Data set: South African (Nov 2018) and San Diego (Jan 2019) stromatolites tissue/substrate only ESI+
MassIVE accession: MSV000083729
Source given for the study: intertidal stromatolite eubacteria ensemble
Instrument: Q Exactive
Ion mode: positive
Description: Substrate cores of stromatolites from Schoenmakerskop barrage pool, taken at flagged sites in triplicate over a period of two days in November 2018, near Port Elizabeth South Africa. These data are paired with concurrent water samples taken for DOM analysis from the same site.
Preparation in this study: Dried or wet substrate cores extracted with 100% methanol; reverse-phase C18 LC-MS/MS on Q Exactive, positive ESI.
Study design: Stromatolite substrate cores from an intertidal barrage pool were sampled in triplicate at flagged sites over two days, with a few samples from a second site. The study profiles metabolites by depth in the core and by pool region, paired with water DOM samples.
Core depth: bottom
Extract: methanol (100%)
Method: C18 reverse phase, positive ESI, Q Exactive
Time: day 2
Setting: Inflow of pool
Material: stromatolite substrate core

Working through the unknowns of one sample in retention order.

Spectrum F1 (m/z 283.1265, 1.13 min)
93.0638,6;
152.0318,72 C5H7NNaO3+;
154.0838,62 C6H13NNaO2+;
170.0419,14 C5H9NNaO4+;
176.9167,6;
232.9279,6;
238.1049,15 C10H17NNaO4+ loss of CH3NO;
247.1055,8;
265.1163,42 C11H18N2NaO4+ loss of H2O;
283.1266,100 C11H20N2NaO5+ (precursor)
Interpretation: [M+Na]+ of C11H20N2O5; a weak lead is gamma-Glutamylleucine, CC(C)CC(NC(=O)CCC(N)C(=O)O)C(=O)O or something close to it. Class: Carboxylic acids and derivatives.
Possible structures for C11H20N2O5 [M+Na]+ (probability): gamma-Glutamylleucine, CC(C)CC(NC(=O)CCC(N)C(=O)O)C(=O)O: 0.14; gamma-Glu-Ile, CCC(C)C(NC(=O)CCC(N)C(=O)O)C(=O)O: 0.05; none of these: 0.81

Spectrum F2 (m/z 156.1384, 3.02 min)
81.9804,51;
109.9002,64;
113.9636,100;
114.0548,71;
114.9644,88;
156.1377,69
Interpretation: Best ion formula, uncertain: C9H18NO+.

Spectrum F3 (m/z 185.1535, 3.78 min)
81.0700,29 C6H9+;
83.0855,72 C6H11+;
84.9597,65;
93.0698,45 C7H9+ loss of C4H12O2;
97.0648,26 C6H9O+ loss of C5H12O;
107.0853,36 C8H11+ loss of C3H10O2;
111.0804,21 C7H11O+ loss of C4H10O;
121.1010,26 C9H13+ loss of C2H8O2;
149.1324,100 C11H17+ loss of 2 H2O;
167.1429,35 C11H19O+ loss of H2O
Interpretation: Likely formula C11H20O2 ([M+H]+, ion C11H21O2+).

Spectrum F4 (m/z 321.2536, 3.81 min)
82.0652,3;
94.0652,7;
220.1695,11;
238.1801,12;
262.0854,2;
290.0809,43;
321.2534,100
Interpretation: Best ion formula, uncertain: C19H33N2O2+.

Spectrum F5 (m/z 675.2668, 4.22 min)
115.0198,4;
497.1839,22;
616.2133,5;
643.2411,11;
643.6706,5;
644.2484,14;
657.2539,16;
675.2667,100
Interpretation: Mass differences fit H2O to 657.2539, CH4O to 643.2411.

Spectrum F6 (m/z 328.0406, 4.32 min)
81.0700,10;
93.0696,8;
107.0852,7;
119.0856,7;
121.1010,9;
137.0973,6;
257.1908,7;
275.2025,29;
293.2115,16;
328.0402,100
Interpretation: Composition C18H11NNaO2S+; not identified further. This ion alone may not settle the call.

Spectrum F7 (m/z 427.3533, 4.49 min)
84.0809,24 C5H10N+;
116.0706,25 C5H10NO2+;
129.1022,100 C6H13N2O+;
147.1126,11 C6H15N2O2+;
155.0813,7 C7H11N2O2+;
391.3329,5 C24H43N2O2+ loss of 2 H2O;
409.3417,9 C24H45N2O3+ loss of H2O;
427.3530,46 C24H47N2O4+ (precursor)
Interpretation: A weak lead: FA 18:1;O amide of lysine, C24H46N2O4, [M+H]+.

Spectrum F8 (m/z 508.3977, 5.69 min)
405.3338,32 C24H46NaO3+;
421.3286,100 C24H46NaO4+ loss of C4H9NO;
508.3972,39 C28H55NNaO5+ (precursor)
Interpretation: Best ion formula, uncertain: C28H55NNaO5+.

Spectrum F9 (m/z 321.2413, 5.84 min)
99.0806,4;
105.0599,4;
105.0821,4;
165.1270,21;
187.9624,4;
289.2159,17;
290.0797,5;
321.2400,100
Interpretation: By mass alone: 99.0806 C6H11O+. Candidate ion formulas, none certain: C20H33O3+, score 0.12.

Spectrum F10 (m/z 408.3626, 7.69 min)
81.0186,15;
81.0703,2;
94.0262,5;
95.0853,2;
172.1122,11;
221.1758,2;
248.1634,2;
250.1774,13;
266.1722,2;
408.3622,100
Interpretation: By mass alone: 172.1122 C12H14N+, 95.0853 C7H11+, 81.0703 C6H9+.

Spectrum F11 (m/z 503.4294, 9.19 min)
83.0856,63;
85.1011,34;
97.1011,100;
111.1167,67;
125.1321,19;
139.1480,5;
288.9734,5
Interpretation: Candidate ion formulas, none certain: C29H59O6+, score 0.60. Top candidate: [M+H]+ of C29H58O6. Assuming C29H59O6+: peaks explained: 139.1480 C10H19+, 125.1321 C9H17+, 111.1167 C8H15+, 97.1011 C7H13+, 85.1011 C6H13+, 83.0856 C6H11+.

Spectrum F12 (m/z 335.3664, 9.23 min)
81.0696,6 C6H9+;
83.0856,65 C6H11+;
85.1013,25 C6H13+;
97.1011,100 C7H13+;
111.1167,52 C8H15+;
125.1324,12 C9H17+
Interpretation: Best ion formula, uncertain: C24H47+.

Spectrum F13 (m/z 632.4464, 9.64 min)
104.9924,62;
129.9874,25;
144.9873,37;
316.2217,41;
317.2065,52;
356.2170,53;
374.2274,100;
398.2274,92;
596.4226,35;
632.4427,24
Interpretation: Mass differences fit 2 H2O to 596.4226.

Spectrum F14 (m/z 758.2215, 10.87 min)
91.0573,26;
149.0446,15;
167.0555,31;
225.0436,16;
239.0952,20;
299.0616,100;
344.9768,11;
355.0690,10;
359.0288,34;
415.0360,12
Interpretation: Reads as siloxane background ion.

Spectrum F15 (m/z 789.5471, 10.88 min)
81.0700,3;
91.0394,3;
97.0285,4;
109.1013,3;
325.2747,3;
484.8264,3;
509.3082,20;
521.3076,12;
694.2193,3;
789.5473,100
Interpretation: By mass alone: 109.1013 C8H13+, 97.0285 C5H5O2+, 91.0394 C3H7O3+, 81.0700 C6H9+.

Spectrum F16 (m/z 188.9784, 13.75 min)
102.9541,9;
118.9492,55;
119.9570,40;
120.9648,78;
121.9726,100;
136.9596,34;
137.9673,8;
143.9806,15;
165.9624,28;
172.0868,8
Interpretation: Reads as inorganic or metal-containing ion.
